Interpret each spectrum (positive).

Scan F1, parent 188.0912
strong (>30%): 72.081 [C4H10N+] 100.075 [C5H10NO+ (loss of C3H4O3)]
medium (5-30%): 44.050 [C2H6N+] 56.049 [C3H6N+] 72.044 [C3H6NO+] 80.049 [C5H6N+] 99.044 [C5H7O2+ (loss of C3H7NO2)] 133.075
weak (<5%): 57.074 58.065 [C3H8N+] 71.053 72.935 82.062 86.060 97.027 100.139 113.024 [C5H5O3+ (loss of C3H9NO)] 117.100 142.062 188.088
ID: C8H14NO4+; most likely C8H13NO4 as [M+H]+. No structure assigned. (p = 0.80). Observed at 36.7 min.
Possible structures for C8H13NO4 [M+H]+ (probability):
  6-acetamido-2-oxohexanoic acid, CC(=O)NCCCCC(=O)C(=O)O: 0.08
  3-[(3-methyl-2-oxooxolan-3-yl)amino]propanoic acid, CC1(NCCC(=O)O)CCOC1=O: 0.08
  something else: 0.84

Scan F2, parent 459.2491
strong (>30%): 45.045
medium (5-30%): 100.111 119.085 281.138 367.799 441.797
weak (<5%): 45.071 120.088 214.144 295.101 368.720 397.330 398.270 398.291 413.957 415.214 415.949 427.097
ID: Candidate ion formulas, none certain: C25H35N2O6+, score 0.20. By mass alone: 100.111 C6H14N+. Observed at 36.6 min.

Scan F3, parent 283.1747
strong (>30%): 45.034 [C2H5O+] 89.060 [C4H9O2+]
medium (5-30%): 73.041 98.032 133.086 [C6H13O3+] 173.063 187.076 193.020 217.091 247.098 266.109 276.024
weak (<5%): 43.018 71.085 [C5H11+] 87.040 89.122 96.044 109.098 112.036 133.059 153.071 202.065
ID: C12H27O7+; most likely C12H26O7 as [M+H]+. No structure assigned. A better scan would help confirm this. (p = 0.77). Observed at 36.4 min.

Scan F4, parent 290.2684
strong (>30%): 242.247 [C15H32NO+ (loss of CH4O2)] 290.268 [precursor]
medium (5-30%): 43.054 [C3H7+] 46.066 [C2H8N+] 55.934 56.050 [C3H6N+] 57.070 [C4H9+] 58.065 [C3H8N+] 59.062 74.060 [C3H8NO+] 86.061 [C4H8NO+] 88.075 [C4H10NO+] 97.063 98.977 118.089 156.981 230.133 272.257 [C16H34NO2+ (loss of H2O)]
weak (<5%): 125.984 202.115 203.122 248.119
ID: C16H36NO3+; most likely C16H35NO3 as [M+H]+. No structure assigned. (p = 0.72). Observed at 36.0 min.

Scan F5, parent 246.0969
strong (>30%): 56.051 [C3H6N+] 61.028 [C2H5O2+] 81.071 85.099 88.076 [C4H10NO+] 97.029 [C5H5O2+] 112.040 [C5H6NO2+] 128.071 [C6H10NO2+] 136.073 138.053 140.068 155.032 156.066 [C7H10NO3+ (loss of C3H6O3)] 198.075 [C9H12NO4+ (loss of CH4O2)] 246.095 [precursor]
medium (5-30%): 70.063 102.051 102.091 [C5H12NO+] 122.059 143.056 154.086 [C8H12NO2+ (loss of C2H4O4)] 202.065
ID: Ion formula probably C10H16NO6+. (p = 0.59). Observed at 35.9 min.

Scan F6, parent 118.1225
strong (>30%): 58.066 [C3H8N+ (loss of C3H8O)] 59.073
medium (5-30%): 44.050 [C2H6N+ (loss of C4H10O)] 45.034 [C2H5O+ (loss of C4H11N)] 72.081 [C4H10N+ (loss of C2H6O)] 100.112 [C6H14N+ (loss of H2O)] 118.123 [precursor]
weak (<5%): 46.065 74.096 86.098 90.090
ID: [M+H]+ of C6H15NO, probably N,N-Diethylethanolamine, CCN(CC)CCO. Class: Organonitrogen compounds. (p = 0.80). Observed at 36.4 min.
Possible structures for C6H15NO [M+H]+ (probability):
  N,N-Diethylethanolamine, CCN(CC)CCO: 0.80
  something else: 0.20

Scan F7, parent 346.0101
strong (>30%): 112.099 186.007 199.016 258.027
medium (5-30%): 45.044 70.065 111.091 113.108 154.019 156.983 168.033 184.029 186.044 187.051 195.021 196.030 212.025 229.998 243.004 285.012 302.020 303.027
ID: Losses from the precursor: CO2 to 302.020. By mass alone: 113.108 C6H13N2+, 70.065 C4H8N+. Observed at 35.8 min.

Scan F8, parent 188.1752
strong (>30%): 72.081 [C4H10N+ (*CCCCN)] 100.076 [C5H10NO+ (*CCCNC(C)=O)]
medium (5-30%): 43.018 [C2H3O+] 56.050 [C3H6N+] 69.035 85.026 110.060 124.076 127.038 128.068 131.116 171.147
weak (<5%): 45.034 [C2H5O+] 58.063 61.025 70.063 72.044 100.114 107.060 112.110
ID: [M+H]+ of C9H21N3O, probably N1-Acetylspermidine, CC(=O)NCCCNCCCCN. A better scan would help confirm this. (p = 0.83). Observed at 36.7 min.
Possible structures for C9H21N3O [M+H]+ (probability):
  N1-Acetylspermidine, CC(=O)NCCCNCCCCN: 0.83
  something else: 0.17

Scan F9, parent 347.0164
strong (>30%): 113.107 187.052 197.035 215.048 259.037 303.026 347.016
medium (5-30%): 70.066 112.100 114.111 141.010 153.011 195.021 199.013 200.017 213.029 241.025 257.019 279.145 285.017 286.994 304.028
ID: Losses from the precursor: CO2 to 303.026. By mass alone: 113.107 C6H13N2+, 70.066 C4H8N+. Observed at 36.2 min.

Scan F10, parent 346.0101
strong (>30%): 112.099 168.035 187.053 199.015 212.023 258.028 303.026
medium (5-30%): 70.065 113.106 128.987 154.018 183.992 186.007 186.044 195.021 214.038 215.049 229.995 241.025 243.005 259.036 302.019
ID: Losses from the precursor: CO2 to 302.019. By mass alone: 113.106 C6H13N2+, 70.065 C4H8N+. Observed at 36.3 min.

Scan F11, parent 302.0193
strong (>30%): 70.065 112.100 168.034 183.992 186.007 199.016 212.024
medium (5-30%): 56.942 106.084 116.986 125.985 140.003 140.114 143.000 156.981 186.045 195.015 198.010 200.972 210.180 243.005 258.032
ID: By mass alone: 70.065 C4H8N+. Observed at 36.2 min.

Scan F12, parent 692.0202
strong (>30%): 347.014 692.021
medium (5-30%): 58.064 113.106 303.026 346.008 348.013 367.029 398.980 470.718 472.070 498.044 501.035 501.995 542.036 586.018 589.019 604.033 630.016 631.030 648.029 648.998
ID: Losses from the precursor: CO2 to 648.029. By mass alone: 113.106 C6H13N2+, 58.064 C3H8N+. Observed at 36.0 min.

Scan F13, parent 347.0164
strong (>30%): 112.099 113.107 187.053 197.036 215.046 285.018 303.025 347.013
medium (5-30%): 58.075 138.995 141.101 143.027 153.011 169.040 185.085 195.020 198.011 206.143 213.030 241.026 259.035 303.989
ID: Losses from the precursor: CO2 to 303.025. By mass alone: 113.107 C6H13N2+. Observed at 36.8 min.

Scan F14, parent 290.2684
strong (>30%): 56.049 [C3H6N+] 58.066 [C3H8N+] 118.087 [C5H12NO2+] 242.247 [C15H32NO+ (loss of CH4O2)] 290.270 [precursor]
medium (5-30%): 45.032 57.071 71.076 71.954 74.060 [C3H8NO+] 82.947 84.959 86.058 88.075 [C4H10NO+] 98.977 112.077 [C6H10NO+] 125.989 156.981 203.120 228.098 228.230 [C14H30NO+ (loss of C2H6O2)] 272.256 [C16H34NO2+ (loss of H2O)]
ID: C16H36NO3+; most likely C16H35NO3 as [M+H]+. No structure assigned. (p = 0.76). Observed at 36.5 min.

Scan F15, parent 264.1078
strong (>30%): 56.049 [C3H6N+] 59.060 72.080 [C4H10N+] 86.060 [C4H8NO+] 98.061 [C5H8NO+] 99.043 [C5H7O2+] 102.054 [C4H8NO2+] 103.038 [C4H7O3+] 106.063 120.064 132.063 138.054 [C7H8NO2+] 141.018 [C6H5O4+] 144.063 161.063 164.065 165.959 184.052 198.976 202.066
medium (5-30%): 69.031 88.038 [C3H6NO2+]
ID: Ion formula probably C10H18NO7+. A better scan would help confirm this. (p = 0.68). Observed at 36.6 min.

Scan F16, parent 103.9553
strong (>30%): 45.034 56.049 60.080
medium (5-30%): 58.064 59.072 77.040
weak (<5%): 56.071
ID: Not annotated. Observed at 35.7 min.

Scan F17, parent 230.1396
strong (>30%): 124.086 [C6H10N3+] 230.139 [precursor]
medium (5-30%): 43.055 [C3H7+] 81.950 82.065 [C5H8N+] 107.061 [C6H7N2+] 108.052 111.974 112.994 115.979 138.972 144.066 148.085 149.080 169.074 189.113 [C10H13N4+ (loss of C2H3N)]
weak (<5%): 42.033 [C2H4N+] 227.222 227.999
ID: Ion formula probably C12H16N5+. Class: Diazines. A better scan would help confirm this. (p = 0.86). Observed at 36.3 min.

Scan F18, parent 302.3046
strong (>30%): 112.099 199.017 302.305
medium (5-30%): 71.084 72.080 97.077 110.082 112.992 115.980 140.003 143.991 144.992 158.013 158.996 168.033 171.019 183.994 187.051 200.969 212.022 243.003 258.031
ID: Ion formula probably C18H40NO2+. Much of the strong signal is not assigned to this ion. Observed at 35.8 min.

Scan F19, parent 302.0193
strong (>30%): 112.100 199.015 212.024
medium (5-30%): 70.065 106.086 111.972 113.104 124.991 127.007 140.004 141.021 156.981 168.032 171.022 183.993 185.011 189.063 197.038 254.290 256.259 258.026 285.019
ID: By mass alone: 70.065 C4H8N+. Observed at 36.8 min.

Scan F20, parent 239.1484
strong (>30%): 45.034 [C2H5O+] 89.060 [C4H9O2+]
medium (5-30%): 81.069 [C6H9+] 95.084 133.084 181.124
weak (<5%): 45.060 89.098 95.103 125.095 [C8H13O+] 130.024
ID: Likely pentaethylene glycol, OCCOCCOCCOCCOCCO or a close isomer (C10H22O6, [M+H]+). Class: Organooxygen compounds. (p = 0.78). Observed at 36.0 min.
Possible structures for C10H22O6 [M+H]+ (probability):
  pentaethylene glycol, OCCOCCOCCOCCOCCO: 0.37
  something else: 0.63

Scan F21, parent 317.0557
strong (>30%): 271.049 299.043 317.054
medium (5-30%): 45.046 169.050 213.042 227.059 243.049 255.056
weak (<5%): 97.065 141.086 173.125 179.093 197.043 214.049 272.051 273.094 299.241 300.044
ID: Candidate ion formulas, none certain: C10H13N4O6S+, score 0.16. Losses from the precursor: H2O to 299.043, CH2O2 to 271.049. Observed at 36.2 min.

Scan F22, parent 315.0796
strong (>30%): 315.080 [precursor]
medium (5-30%): 45.045 69.069 [C5H9+] 100.038 [C4H6NO2+] 138.053 [C5H9NNaO2+] 153.125 181.092 182.039 252.192 255.032 270.059 [C9H13NNaO7+ (loss of CH3NO)]
weak (<5%): 45.070 [C3H9+] 138.096 239.068 [C10H11N2O5+ (loss of H5NaO3)] 258.181
ID: [M+Na]+ of C10H16N2O8, probably EDTA, O=C(O)CN(CCN(CC(=O)O)CC(=O)O)CC(=O)O. A better scan would help confirm this. (p = 0.80). Observed at 36.1 min.
Possible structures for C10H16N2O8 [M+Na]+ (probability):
  EDTA, O=C(O)CN(CCN(CC(=O)O)CC(=O)O)CC(=O)O: 0.80
  CC(=O)ON(CCN(CC(=O)O)CC(=O)O)CC(=O)O: 0.03
  something else: 0.17

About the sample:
Organism: Homo sapiens
Acquired on: 6545 Q-TOF LC/MS
Dose: 10 uL injection
Project: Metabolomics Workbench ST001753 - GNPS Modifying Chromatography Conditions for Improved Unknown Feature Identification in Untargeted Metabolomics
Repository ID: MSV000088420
